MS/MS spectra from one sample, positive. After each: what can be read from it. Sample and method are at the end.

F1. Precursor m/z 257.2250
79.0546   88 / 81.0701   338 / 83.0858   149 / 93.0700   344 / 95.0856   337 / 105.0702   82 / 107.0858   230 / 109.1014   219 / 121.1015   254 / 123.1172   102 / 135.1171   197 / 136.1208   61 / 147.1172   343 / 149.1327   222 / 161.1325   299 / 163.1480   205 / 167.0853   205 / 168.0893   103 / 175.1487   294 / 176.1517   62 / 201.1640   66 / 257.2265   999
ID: Fragments with one fitting formula: 163.1480 C12H19+, 161.1325 C12H17+, 149.1327 C11H17+, 147.1172 C11H15+, 135.1171 C10H15+, 123.1172 C9H15+, 121.1015 C9H13+, 109.1014 C8H13+, 107.0858 C8H11+, 105.0702 C8H9+, 95.0856 C7H11+, 93.0700 C7H9+, 83.0858 C6H11+, 81.0701 C6H9+, 79.0546 C6H7+. RT = 304 s

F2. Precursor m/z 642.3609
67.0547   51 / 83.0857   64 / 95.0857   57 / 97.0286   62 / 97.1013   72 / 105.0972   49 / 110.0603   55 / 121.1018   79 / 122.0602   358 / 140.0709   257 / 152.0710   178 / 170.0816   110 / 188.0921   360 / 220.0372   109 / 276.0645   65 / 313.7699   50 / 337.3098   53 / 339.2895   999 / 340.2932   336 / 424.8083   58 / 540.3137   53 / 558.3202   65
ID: Fragments with one fitting formula: 170.0816 C8H12NO3+, 152.0710 C8H10NO2+, 140.0709 C7H10NO2+, 122.0602 C7H8NO+, 121.1018 C9H13+, 110.0603 C6H8NO+, 97.1013 C7H13+, 97.0286 C5H5O2+, 95.0857 C7H11+, 83.0857 C6H11+, 67.0547 C5H7+. RT = 311 s

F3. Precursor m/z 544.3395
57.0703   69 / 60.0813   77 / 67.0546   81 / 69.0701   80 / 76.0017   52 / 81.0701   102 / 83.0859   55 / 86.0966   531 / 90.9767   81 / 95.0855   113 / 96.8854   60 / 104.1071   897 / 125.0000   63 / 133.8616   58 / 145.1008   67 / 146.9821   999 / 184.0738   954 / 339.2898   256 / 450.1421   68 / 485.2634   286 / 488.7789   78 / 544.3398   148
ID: Ion formula probably C26H52NNaO7P+. Class: Glycerophospholipids. RT = 318 s.
Fragment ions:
544.3398 = C26H52NNaO7P+ precursor
485.2634 = C23H43NaO7P+ (loss of C3H9N)
339.2898 = C21H39O3+
146.9821 = C2H5NaO4P+
145.1008 = C11H13+
104.1071 = C5H14NO+
95.0855 = C7H11+
86.0966 = C5H12N+
83.0859 = C6H11+
81.0701 = C6H9+
69.0701 = C5H9+
67.0546 = C5H7+
60.0813 = C3H10N+
57.0703 = C4H9+

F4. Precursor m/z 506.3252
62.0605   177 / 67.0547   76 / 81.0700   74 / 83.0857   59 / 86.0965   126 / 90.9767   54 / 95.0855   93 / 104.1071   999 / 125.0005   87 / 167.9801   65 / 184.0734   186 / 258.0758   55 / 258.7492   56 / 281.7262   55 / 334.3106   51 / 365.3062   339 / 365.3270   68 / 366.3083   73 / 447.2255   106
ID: The ion is C25H49NO7P+. Class: Glycerophospholipids. A better scan would help confirm this. RT = 328 s.
Fragment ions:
365.3062 = C23H41O3+
334.3106 = C22H40NO+
184.0734 = C5H15NO4P+
125.0005 = C2H6O4P+
104.1071 = C5H14NO+
95.0855 = C7H11+
86.0965 = C5H12N+
83.0857 = C6H11+
81.0700 = C6H9+
67.0547 = C5H7+
62.0605 = C2H8NO+

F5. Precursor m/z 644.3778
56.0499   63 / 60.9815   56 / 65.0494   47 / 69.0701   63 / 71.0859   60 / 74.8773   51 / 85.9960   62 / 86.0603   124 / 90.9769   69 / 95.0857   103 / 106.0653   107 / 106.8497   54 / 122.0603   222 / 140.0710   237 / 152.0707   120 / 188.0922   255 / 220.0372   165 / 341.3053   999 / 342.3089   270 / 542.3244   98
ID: Likely formula C29H58NO12P ([M+H]+, ion C29H59NO12P+). Class: Glycerophospholipids. RT = 331 s.
Fragment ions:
542.3244 = C28H49NO7P+
341.3053 = C21H41O3+
220.0372 = C7H11NO5P+
188.0922 = C8H14NO4+
152.0707 = C8H10NO2+
140.0710 = C7H10NO2+
122.0603 = C7H8NO+
106.0653 = C7H8N+
95.0857 = C7H11+
86.0603 = C4H8NO+
71.0859 = C5H11+
69.0701 = C5H9+
56.0499 = C3H6N+
Chance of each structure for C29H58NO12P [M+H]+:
19% CCCCCCCCCCCCCCCCCC(=O)OCC(O)COP(=O)(O)OCCNCC1(O)OCC(O)C(O)C1O
15% CCCCCCCCCCCCCCCCCC(=O)OC(CO)COP(=O)(O)OCCNCC1(O)OCC(O)C(O)C1O
66% not listed

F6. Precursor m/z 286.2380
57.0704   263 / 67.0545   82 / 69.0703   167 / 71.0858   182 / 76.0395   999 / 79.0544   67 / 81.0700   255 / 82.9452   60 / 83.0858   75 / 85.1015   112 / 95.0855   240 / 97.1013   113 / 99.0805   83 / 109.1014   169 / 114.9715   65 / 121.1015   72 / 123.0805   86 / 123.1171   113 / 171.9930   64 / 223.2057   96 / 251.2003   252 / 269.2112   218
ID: The ion is C16H32NO3+. A better scan would help confirm this. RT = 335 s.
Fragment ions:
269.2112 = C16H29O3+ (loss of NH3)
251.2003 = C16H27O2+ (loss of H2O + NH3)
223.2057 = C15H27O+ (loss of CH5NO2)
123.1171 = C9H15+
123.0805 = C8H11O+
121.1015 = C9H13+
109.1014 = C8H13+
99.0805 = C6H11O+
97.1013 = C7H13+
95.0855 = C7H11+
85.1015 = C6H13+
83.0858 = C6H11+
81.0700 = C6H9+
79.0544 = C6H7+
71.0858 = C5H11+
69.0703 = C5H9+
67.0545 = C5H7+
57.0704 = C4H9+

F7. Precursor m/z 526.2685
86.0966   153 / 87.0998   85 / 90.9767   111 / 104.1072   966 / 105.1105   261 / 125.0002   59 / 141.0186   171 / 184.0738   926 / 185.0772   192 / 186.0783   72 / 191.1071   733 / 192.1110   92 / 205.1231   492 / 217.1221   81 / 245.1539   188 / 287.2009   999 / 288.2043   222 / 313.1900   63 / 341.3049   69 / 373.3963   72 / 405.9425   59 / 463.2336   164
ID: Fragments with one fitting formula: 141.0186 C6H5O4+, 104.1072 C5H14NO+, 86.0966 C5H12N+. RT = 347 s

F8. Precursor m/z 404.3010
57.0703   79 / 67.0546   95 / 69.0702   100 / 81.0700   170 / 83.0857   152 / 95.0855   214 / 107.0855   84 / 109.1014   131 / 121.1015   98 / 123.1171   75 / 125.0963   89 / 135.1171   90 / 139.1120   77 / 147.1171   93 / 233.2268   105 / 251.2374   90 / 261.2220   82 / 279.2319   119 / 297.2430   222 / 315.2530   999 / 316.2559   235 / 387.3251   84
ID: Ion formula probably C21H42NO6+. RT = 351 s.
Fragment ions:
315.2530 = C18H35O4+ (loss of C3H7NO2)
297.2430 = C18H33O3+
279.2319 = C18H31O2+
261.2220 = C18H29O+
251.2374 = C17H31O+
147.1171 = C11H15+
139.1120 = C9H15O+
135.1171 = C10H15+
125.0963 = C8H13O+
123.1171 = C9H15+
121.1015 = C9H13+
109.1014 = C8H13+
107.0855 = C8H11+
95.0855 = C7H11+
83.0857 = C6H11+
81.0700 = C6H9+
69.0702 = C5H9+
67.0546 = C5H7+
57.0703 = C4H9+

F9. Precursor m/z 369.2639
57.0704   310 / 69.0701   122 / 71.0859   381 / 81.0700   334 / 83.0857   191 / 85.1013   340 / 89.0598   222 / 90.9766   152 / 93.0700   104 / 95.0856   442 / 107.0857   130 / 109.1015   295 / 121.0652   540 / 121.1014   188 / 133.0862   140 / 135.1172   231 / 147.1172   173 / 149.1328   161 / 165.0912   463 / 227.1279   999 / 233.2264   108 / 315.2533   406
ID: Likely formula C21H36O5 ([M+H]+, ion C21H37O5+). RT = 351 s.
Fragment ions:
315.2533 = C18H35O4+ (loss of C3H2O)
233.2264 = C17H29+
227.1279 = C12H19O4+
165.0912 = C10H13O2+
149.1328 = C11H17+
147.1172 = C11H15+
135.1172 = C10H15+
121.1014 = C9H13+
121.0652 = C8H9O+
109.1015 = C8H13+
107.0857 = C8H11+
95.0856 = C7H11+
93.0700 = C7H9+
85.1013 = C6H13+
83.0857 = C6H11+
81.0700 = C6H9+
71.0859 = C5H11+
69.0701 = C5H9+
57.0704 = C4H9+

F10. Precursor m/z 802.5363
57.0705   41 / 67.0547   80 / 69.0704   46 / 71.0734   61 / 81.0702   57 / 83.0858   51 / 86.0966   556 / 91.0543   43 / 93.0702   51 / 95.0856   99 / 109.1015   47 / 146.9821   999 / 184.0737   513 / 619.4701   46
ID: The ion is C44H78NNaO8P+. Class: Glycerophospholipids. RT = 414 s.
Fragment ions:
146.9821 = C2H5NaO4P+
109.1015 = C8H13+
95.0856 = C7H11+
93.0702 = C7H9+
91.0543 = C7H7+
86.0966 = C5H12N+
83.0858 = C6H11+
81.0702 = C6H9+
69.0704 = C5H9+
67.0547 = C5H7+
57.0705 = C4H9+

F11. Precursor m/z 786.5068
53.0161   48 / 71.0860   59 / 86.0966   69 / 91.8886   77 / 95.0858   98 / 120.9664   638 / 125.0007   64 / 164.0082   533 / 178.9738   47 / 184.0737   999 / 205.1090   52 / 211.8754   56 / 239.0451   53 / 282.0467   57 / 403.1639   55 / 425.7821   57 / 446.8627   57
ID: Ion formula probably C43H74NNaO8P+. Class: Glycerophospholipids. RT = 429 s.
Fragment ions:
403.1639 = C20H29NaO5P+
239.0451 = C9H13NaO4P+
178.9738 = C4H4O6P+
164.0082 = C2H8NNaO4P+
95.0858 = C7H11+
86.0966 = C5H12N+
71.0860 = C5H11+

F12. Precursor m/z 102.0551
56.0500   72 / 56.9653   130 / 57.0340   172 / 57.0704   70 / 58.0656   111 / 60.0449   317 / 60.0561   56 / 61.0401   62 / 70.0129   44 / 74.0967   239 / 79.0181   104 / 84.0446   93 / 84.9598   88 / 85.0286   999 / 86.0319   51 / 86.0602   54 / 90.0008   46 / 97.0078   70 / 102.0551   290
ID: Likely formula C4H7NO2 ([M+H]+, ion C4H8NO2+). RT = 538 s.
Fragment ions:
102.0551 = C4H8NO2+ precursor
85.0286 = C4H5O2+ (loss of NH3)
84.0446 = C4H6NO+ (loss of H2O)
60.0449 = C2H6NO+ (loss of C2H2O)
58.0656 = C3H8N+ (loss of CO2)
57.0340 = C3H5O+ (loss of CH3NO)
56.0500 = C3H6N+ (loss of CH2O2)

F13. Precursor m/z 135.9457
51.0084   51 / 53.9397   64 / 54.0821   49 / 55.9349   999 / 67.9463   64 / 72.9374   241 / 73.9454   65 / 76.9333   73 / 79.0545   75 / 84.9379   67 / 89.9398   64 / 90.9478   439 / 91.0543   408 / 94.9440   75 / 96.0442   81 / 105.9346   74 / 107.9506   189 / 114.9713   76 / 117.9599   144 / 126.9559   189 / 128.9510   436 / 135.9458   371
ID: Likely inorganic or metal-containing ion. RT = 590 s

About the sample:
Species: Homo sapiens
Acquired on: Q Exactive
Study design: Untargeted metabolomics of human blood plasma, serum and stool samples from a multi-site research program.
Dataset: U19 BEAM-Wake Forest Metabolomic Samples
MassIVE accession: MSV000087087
